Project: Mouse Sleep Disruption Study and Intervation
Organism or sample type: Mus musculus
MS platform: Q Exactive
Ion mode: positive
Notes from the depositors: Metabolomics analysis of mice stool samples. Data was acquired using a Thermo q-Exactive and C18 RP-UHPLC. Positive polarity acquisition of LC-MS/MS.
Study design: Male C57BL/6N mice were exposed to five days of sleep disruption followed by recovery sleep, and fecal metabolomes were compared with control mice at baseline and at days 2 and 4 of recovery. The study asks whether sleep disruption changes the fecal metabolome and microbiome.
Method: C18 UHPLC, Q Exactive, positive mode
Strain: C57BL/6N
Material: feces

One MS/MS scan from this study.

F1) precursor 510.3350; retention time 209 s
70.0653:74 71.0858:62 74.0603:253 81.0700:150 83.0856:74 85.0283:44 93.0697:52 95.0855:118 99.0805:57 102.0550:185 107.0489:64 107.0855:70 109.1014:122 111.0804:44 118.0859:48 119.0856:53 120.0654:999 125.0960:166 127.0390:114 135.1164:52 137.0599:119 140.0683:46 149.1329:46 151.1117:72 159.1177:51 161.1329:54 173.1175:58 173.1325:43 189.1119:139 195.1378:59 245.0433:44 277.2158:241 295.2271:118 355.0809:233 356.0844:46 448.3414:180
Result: Low-mass fragments fit 173.1175 C9H17O3+, 161.1329 C12H17+, 151.1117 C10H15O+, 135.1164 C10H15+, 127.0390 C6H7O3+, 125.0960 C8H13O+, 120.0654 C4H10NO3+, 119.0856 C9H11+, 109.1014 C8H13+, 107.0855 C8H11+, 102.0550 C4H8NO2+, 99.0805 C6H11O+, 95.0855 C7H11+, 93.0697 C7H9+, 83.0856 C6H11+, 81.0700 C6H9+, 74.0603 C3H8NO+, 71.0858 C5H11+, 70.0653 C4H8N+. No confident formula. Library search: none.
